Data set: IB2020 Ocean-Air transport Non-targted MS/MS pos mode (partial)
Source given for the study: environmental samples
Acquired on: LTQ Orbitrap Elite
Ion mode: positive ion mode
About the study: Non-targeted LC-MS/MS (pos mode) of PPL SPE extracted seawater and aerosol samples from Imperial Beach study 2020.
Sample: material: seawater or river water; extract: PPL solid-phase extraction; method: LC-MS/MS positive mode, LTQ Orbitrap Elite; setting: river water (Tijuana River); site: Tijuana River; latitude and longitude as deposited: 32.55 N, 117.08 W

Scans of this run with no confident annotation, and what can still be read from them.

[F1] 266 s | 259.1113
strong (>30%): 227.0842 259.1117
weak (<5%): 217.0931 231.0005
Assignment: Tentatively COC(=O)CCCCC1SCC2NC(=O)NC21 or a related isomer (C11H18N2O3S, [M+H]+). Estimated probability 0.54.
Assigned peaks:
227.0842 C10H15N2O2S+ loss of CH4O
259.1117 precursor
Chance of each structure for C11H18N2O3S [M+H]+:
COC(=O)CCCCC1SCC2NC(=O)NC21 (0.48)
not listed (0.52)

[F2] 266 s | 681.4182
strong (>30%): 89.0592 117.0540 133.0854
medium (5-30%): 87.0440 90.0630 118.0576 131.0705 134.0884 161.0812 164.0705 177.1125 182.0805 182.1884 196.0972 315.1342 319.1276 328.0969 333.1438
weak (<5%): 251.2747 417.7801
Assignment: Small ions: 133.0854 C6H13O3+, 117.0540 C5H9O3+, 89.0592 C4H9O2+, 87.0440 C4H7O2+.

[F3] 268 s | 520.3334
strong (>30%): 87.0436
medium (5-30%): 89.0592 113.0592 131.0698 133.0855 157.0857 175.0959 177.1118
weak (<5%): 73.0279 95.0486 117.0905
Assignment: Likely undecaethylene glycol, OCCOCCOCCOCCOCCOCCOCCOCCOCCOCCOCCO (C22H46O12, [M+NH4]+). Estimated probability 0.71.
Assigned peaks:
73.0279 C3H5O2+
87.0436 C4H7O2+
89.0592 C4H9O2+ (piece *CCOCCO)
95.0486 C6H7O+
113.0592 C6H9O2+
117.0905 C6H13O2+
131.0698 C6H11O3+
133.0855 C6H13O3+ (piece *CCOCCOCCO)
157.0857 C8H13O3+
175.0959 C8H15O4+
177.1118 C8H17O4+ (piece *CCOCCOCCOCCO)
Chance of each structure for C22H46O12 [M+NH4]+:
undecaethylene glycol, OCCOCCOCCOCCOCCOCCOCCOCCOCCOCCOCCO (0.71)
not listed (0.29)

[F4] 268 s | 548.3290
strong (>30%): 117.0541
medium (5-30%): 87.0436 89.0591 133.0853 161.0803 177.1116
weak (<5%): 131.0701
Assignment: Likely COC(=O)COCCOCCOCCOCCOCCOCCOCCOCCOCCOCCO (C23H46O13, [M+NH4]+). Class: Carboxylic acids and derivatives. Estimated probability 0.73.
Assigned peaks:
87.0436 C4H7O2+
89.0591 C4H9O2+ (piece *CCOCCO)
117.0541 C5H9O3+
131.0701 C6H11O3+
133.0853 C6H13O3+ (piece *CCOCCOCCO)
161.0803 C7H13O4+
177.1116 C8H17O4+ (piece *CCOCCOCCOCCO)
Chance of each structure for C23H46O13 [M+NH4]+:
COC(=O)COCCOCCOCCOCCOCCOCCOCCOCCOCCOCCO (0.73)
O=C(O)CCOCCOCCOCCOCCOCCOCCOCCOCCOCCOCCO (0.04)
not listed (0.23)

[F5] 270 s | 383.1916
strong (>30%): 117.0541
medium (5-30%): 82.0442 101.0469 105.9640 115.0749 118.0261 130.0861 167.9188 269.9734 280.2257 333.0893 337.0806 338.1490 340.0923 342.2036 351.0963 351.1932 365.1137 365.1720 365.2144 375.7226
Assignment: Best ion formula, uncertain: C16H31O10+.

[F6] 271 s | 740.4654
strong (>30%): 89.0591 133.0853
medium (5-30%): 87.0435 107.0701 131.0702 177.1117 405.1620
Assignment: Likely HO-PEG16-OH, OCCOCCOCCOCCOCCOCCOCCOCCOCCOCCOCCOCCOCCOCCOCCOCCO (C32H66O17, [M+NH4]+). Class: Organooxygen compounds. Estimated probability 0.83.
Assigned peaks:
87.0435 C4H7O2+
89.0591 C4H9O2+ (piece *CCOCCO)
107.0701 C4H11O3+ (piece *OCCOCCO)
131.0702 C6H11O3+
133.0853 C6H13O3+ (piece *CCOCCOCCO)
177.1117 C8H17O4+ (piece *CCOCCOCCOCCO)
Chance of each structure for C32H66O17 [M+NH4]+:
HO-PEG16-OH, OCCOCCOCCOCCOCCOCCOCCOCCOCCOCCOCCOCCOCCOCCOCCOCCO (0.83)
not listed (0.17)

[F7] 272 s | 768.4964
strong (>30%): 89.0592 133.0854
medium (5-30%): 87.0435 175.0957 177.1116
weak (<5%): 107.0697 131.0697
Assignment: Ion C34H74NO17+, likely [M+NH4]+ of C34H70O17; structure open. Class: Organooxygen compounds. Estimated probability 0.90.
Assigned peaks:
87.0435 C4H7O2+
89.0592 C4H9O2+
107.0697 C4H11O3+
131.0697 C6H11O3+
133.0854 C6H13O3+
175.0957 C8H15O4+
177.1116 C8H17O4+
Chance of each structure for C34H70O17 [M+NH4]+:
CCC(CO)(COCCOCCOCCOCCOCCOCCOCCO)COCCOCCOCCOCCOCCOCCOCCO (in silico) (0.07)
CCC(COCCOCCOCCOCCO)(COCCOCCOCCOCCOCCO)COCCOCCOCCOCCOCCO (in silico) (0.04)
not listed (0.89)

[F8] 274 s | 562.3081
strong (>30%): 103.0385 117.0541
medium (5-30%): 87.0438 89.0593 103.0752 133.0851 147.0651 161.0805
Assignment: [M+NH4]+ of C23H44O14; best candidate, uncertain: COC(=O)COCCOCCOCCOCCOCCOCCOCCOCCOCCOCC(=O)O. Class: Carboxylic acids and derivatives. Estimated probability 0.63.
Assigned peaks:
87.0438 C4H7O2+
89.0593 C4H9O2+
103.0385 C4H7O3+
103.0752 C5H11O2+
117.0541 C5H9O3+
133.0851 C6H13O3+
147.0651 C6H11O4+
161.0805 C7H13O4+
Chance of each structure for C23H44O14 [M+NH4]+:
COC(=O)COCCOCCOCCOCCOCCOCCOCCOCCOCCOCC(=O)O (0.63)
not listed (0.37)

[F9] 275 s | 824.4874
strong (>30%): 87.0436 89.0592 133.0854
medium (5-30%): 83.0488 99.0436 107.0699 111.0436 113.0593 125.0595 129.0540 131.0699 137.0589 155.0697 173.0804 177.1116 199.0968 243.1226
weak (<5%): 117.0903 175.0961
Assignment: Best ion formula, uncertain: C36H74NO19+. Estimated probability 0.59.
Assigned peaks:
83.0488 C5H7O+
87.0436 C4H7O2+
89.0592 C4H9O2+
99.0436 C5H7O2+
107.0699 C4H11O3+
111.0436 C6H7O2+
113.0593 C6H9O2+
117.0903 C6H13O2+
125.0595 C7H9O2+
129.0540 C6H9O3+
131.0699 C6H11O3+
133.0854 C6H13O3+
137.0589 C8H9O2+
155.0697 C8H11O3+
173.0804 C8H13O4+
175.0961 C8H15O4+
177.1116 C8H17O4+
243.1226 C12H19O5+
Chance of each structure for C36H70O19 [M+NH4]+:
OCCOCCOCCOCCOCCOCCOCCOCCOC1COC2C(OCCOCCOCCOCCOCCOCCOCCO)COC12 (in silico) (0.09)
OCCOCCOCCOCCOCCOCCOCCOCCOCCOC1COC2C(OCCOCCOCCOCCOCCOCCO)COC12 (in silico) (0.03)
not listed (0.88)

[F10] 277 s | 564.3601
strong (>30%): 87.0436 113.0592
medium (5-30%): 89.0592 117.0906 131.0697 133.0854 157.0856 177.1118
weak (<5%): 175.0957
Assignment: Likely dodecaethylene glycol, OCCOCCOCCOCCOCCOCCOCCOCCOCCOCCOCCOCCO (C24H50O13, [M+NH4]+). Class: Organooxygen compounds. Estimated probability 0.86.
Assigned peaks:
87.0436 C4H7O2+
89.0592 C4H9O2+ (piece *CCOCCO)
113.0592 C6H9O2+
117.0906 C6H13O2+
131.0697 C6H11O3+
133.0854 C6H13O3+ (piece *CCOCCOCCO)
157.0856 C8H13O3+
175.0957 C8H15O4+
177.1118 C8H17O4+ (piece *CCOCCOCCOCCO)
Chance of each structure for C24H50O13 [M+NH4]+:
dodecaethylene glycol, OCCOCCOCCOCCOCCOCCOCCOCCOCCOCCOCCOCCO (0.86)
not listed (0.14)

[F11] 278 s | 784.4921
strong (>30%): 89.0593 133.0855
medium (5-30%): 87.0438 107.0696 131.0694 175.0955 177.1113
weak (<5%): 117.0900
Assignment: Likely HO-PEG17-OH, OCCOCCOCCOCCOCCOCCOCCOCCOCCOCCOCCOCCOCCOCCOCCOCCOCCO (C34H70O18, [M+NH4]+). Class: Organooxygen compounds. Estimated probability 0.87.
Assigned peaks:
87.0438 C4H7O2+
89.0593 C4H9O2+ (piece *CCOCCO)
107.0696 C4H11O3+ (piece *OCCOCCO)
117.0900 C6H13O2+
131.0694 C6H11O3+
133.0855 C6H13O3+ (piece *CCOCCOCCO)
175.0955 C8H15O4+
177.1113 C8H17O4+ (piece *CCOCCOCCOCCO)
Chance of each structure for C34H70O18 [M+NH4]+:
HO-PEG17-OH, OCCOCCOCCOCCOCCOCCOCCOCCOCCOCCOCCOCCOCCOCCOCCOCCOCCO (0.87)
not listed (0.13)

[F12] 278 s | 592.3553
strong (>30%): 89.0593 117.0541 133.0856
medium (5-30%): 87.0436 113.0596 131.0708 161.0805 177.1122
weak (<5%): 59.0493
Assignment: Likely COC(=O)COCCOCCOCCOCCOCCOCCOCCOCCOCCOCCOCCO (C25H50O14, [M+NH4]+). Class: Carboxylic acids and derivatives. Estimated probability 0.73.
Assigned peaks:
59.0493 C3H7O+
87.0436 C4H7O2+
89.0593 C4H9O2+ (piece *CCOCCO)
113.0596 C6H9O2+
117.0541 C5H9O3+
133.0856 C6H13O3+ (piece *CCOCCOCCO)
161.0805 C7H13O4+
177.1122 C8H17O4+ (piece *CCOCCOCCOCCO)
Chance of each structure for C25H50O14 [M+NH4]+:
COC(=O)COCCOCCOCCOCCOCCOCCOCCOCCOCCOCCOCCO (0.73)
not listed (0.27)

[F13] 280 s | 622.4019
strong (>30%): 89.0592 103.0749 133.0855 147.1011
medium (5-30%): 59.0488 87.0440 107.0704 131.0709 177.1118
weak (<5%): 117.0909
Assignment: [M+NH4]+ of C27H56O14; best candidate, uncertain: COCCOCCOCCOCCOCCOCCOCCOCCOCCOCCOCCOCCOCCO. Class: Organooxygen compounds. Estimated probability 0.64.
Assigned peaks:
59.0488 C3H7O+
87.0440 C4H7O2+
89.0592 C4H9O2+
103.0749 C5H11O2+
107.0704 C4H11O3+
117.0909 C6H13O2+
133.0855 C6H13O3+
147.1011 C7H15O3+
177.1118 C8H17O4+
Chance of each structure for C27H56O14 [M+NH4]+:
COCCOCCOCCOCCOCCOCCOCCOCCOCCOCCOCCOCCOCCO (0.64)
not listed (0.36)

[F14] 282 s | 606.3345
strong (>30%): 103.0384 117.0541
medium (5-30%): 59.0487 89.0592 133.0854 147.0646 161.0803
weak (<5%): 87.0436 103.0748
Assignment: Likely COC(=O)COCCOCCOCCOCCOCCOCCOCCOCCOCCOCCOCC(=O)O (C25H48O15, [M+NH4]+). Estimated probability 0.71.
Assigned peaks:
59.0487 C3H7O+
87.0436 C4H7O2+
89.0592 C4H9O2+
103.0384 C4H7O3+
103.0748 C5H11O2+
117.0541 C5H9O3+ (piece *CCOCC(=O)OC)
133.0854 C6H13O3+
147.0646 C6H11O4+
161.0803 C7H13O4+ (piece *CCOCCOCC(=O)OC)
Chance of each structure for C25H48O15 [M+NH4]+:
COC(=O)COCCOCCOCCOCCOCCOCCOCCOCCOCCOCCOCC(=O)O (0.71)
not listed (0.29)

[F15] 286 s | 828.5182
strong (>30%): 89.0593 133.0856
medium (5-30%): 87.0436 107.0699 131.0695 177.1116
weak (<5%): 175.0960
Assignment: [M+NH4]+ of C36H74O19; best candidate, uncertain: OCCOCCOCCOCCOCCOCCOCCOCCOCCOCCOCCOCCOCCOCCOCCOCCOCCOCCO. Class: Organooxygen compounds. Estimated probability 0.70.
Assigned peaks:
87.0436 C4H7O2+
89.0593 C4H9O2+
107.0699 C4H11O3+
131.0695 C6H11O3+
133.0856 C6H13O3+
175.0960 C8H15O4+
177.1116 C8H17O4+
Chance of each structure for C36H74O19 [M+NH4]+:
OCCOCCOCCOCCOCCOCCOCCOCCOCCOCCOCCOCCOCCOCCOCCOCCOCCOCCO (0.70)
not listed (0.30)

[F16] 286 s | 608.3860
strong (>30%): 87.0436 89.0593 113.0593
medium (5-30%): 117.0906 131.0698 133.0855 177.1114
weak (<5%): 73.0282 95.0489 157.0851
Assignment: Likely HO-PEG13-OH, OCCOCCOCCOCCOCCOCCOCCOCCOCCOCCOCCOCCOCCO (C26H54O14, [M+NH4]+). Class: Organooxygen compounds. Estimated probability 0.79.
Assigned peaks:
73.0282 C3H5O2+
87.0436 C4H7O2+
89.0593 C4H9O2+ (piece *CCOCCO)
95.0489 C6H7O+
113.0593 C6H9O2+
117.0906 C6H13O2+
131.0698 C6H11O3+
133.0855 C6H13O3+ (piece *CCOCCOCCO)
157.0851 C8H13O3+
177.1114 C8H17O4+ (piece *CCOCCOCCOCCO)
Chance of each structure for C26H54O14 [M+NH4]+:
HO-PEG13-OH, OCCOCCOCCOCCOCCOCCOCCOCCOCCOCCOCCOCCOCCO (0.79)
not listed (0.21)

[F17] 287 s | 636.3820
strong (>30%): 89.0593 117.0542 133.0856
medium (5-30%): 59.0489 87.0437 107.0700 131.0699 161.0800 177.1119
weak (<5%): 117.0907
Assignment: Likely COC(=O)COCCOCCOCCOCCOCCOCCOCCOCCOCCOCCOCCOCCO (C27H54O15, [M+NH4]+). Class: Carboxylic acids and derivatives. Estimated probability 0.71.
Assigned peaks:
59.0489 C3H7O+
87.0437 C4H7O2+
89.0593 C4H9O2+ (piece *CCOCCO)
107.0700 C4H11O3+
117.0542 C5H9O3+
117.0907 C6H13O2+
131.0699 C6H11O3+
133.0856 C6H13O3+ (piece *CCOCCOCCO)
161.0800 C7H13O4+
177.1119 C8H17O4+ (piece *CCOCCOCCOCCO)
Chance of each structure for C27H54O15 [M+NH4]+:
COC(=O)COCCOCCOCCOCCOCCOCCOCCOCCOCCOCCOCCOCCO (0.71)
O=C(O)CCOCCOCCOCCOCCOCCOCCOCCOCCOCCOCCOCCOCCO (0.06)
not listed (0.23)

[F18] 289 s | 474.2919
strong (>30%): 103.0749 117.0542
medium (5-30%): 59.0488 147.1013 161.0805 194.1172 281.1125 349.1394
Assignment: [M+NH4]+ of C20H40O11; best candidate, uncertain: COCCOCCOCCOCCOCCOCCOCCOCCOCC(=O)OC. Class: Carboxylic acids and derivatives. Estimated probability 0.66.
Assigned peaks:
59.0488 C3H7O+
103.0749 C5H11O2+
117.0542 C5H9O3+
147.1013 C7H15O3+
161.0805 C7H13O4+
194.1172 C11H16NO2+
Chance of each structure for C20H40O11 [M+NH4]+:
COCCOCCOCCOCCOCCOCCOCCOCCOCC(=O)OC (0.66)
COCCOCCOCCOCCOCCOCCOCCOCCOCCC(=O)O (0.05)
not listed (0.29)

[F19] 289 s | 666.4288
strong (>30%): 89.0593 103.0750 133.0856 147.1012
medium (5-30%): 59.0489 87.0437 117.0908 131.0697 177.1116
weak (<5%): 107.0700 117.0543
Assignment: [M+NH4]+ of C29H60O15; best candidate, uncertain: COCCOCCOCCOCCOCCOCCOCCOCCOCCOCCOCCOCCOCCOCCO. Class: Organooxygen compounds. Estimated probability 0.70.
Assigned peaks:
59.0489 C3H7O+
87.0437 C4H7O2+
89.0593 C4H9O2+
103.0750 C5H11O2+
107.0700 C4H11O3+
117.0543 C5H9O3+
117.0908 C6H13O2+
131.0697 C6H11O3+
133.0856 C6H13O3+
147.1012 C7H15O3+
177.1116 C8H17O4+
Chance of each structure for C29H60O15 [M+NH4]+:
COCCOCCOCCOCCOCCOCCOCCOCCOCCOCCOCCOCCOCCOCCO (0.70)
not listed (0.30)

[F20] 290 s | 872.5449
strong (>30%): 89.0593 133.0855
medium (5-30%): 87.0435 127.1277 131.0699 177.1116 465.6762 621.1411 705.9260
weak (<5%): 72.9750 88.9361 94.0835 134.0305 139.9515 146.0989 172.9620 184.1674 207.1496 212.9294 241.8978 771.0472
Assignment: Small ions: 133.0855 C6H13O3+, 131.0699 C6H11O3+, 89.0593 C4H9O2+, 87.0435 C4H7O2+.

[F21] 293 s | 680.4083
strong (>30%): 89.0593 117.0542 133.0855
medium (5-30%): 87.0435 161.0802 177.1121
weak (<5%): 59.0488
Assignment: [M+NH4]+ of C29H58O16; best candidate, uncertain: COC(=O)COCCOCCOCCOCCOCCOCCOCCOCCOCCOCCOCCOCCOCCO. Estimated probability 0.69.
Assigned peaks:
59.0488 C3H7O+
87.0435 C4H7O2+
89.0593 C4H9O2+
117.0542 C5H9O3+
133.0855 C6H13O3+
161.0802 C7H13O4+
177.1121 C8H17O4+
Chance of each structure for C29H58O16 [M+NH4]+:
COC(=O)COCCOCCOCCOCCOCCOCCOCCOCCOCCOCCOCCOCCOCCO (0.69)
O=C(O)CCOCCOCCOCCOCCOCCOCCOCCOCCOCCOCCOCCOCCOCCO (0.03)
not listed (0.28)

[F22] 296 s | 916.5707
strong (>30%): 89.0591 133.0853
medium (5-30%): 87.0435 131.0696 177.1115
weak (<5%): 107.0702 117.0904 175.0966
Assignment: Likely OCCOCCOCCOCCOCCOCCOCCOCCOCCOCCOCCOCCOCCOCCOCCOCCOCCOCCOCCOCCO (C40H82O21, [M+NH4]+). Class: Organooxygen compounds. Estimated probability 0.77.
Assigned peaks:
87.0435 C4H7O2+
89.0591 C4H9O2+ (piece *CCOCCO)
107.0702 C4H11O3+ (piece *OCCOCCO)
117.0904 C6H13O2+
131.0696 C6H11O3+
133.0853 C6H13O3+ (piece *CCOCCOCCO)
175.0966 C8H15O4+
177.1115 C8H17O4+ (piece *CCOCCOCCOCCO)
Chance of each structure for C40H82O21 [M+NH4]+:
OCCOCCOCCOCCOCCOCCOCCOCCOCCOCCOCCOCCOCCOCCOCCOCCOCCOCCOCCOCCO (0.77)
not listed (0.23)
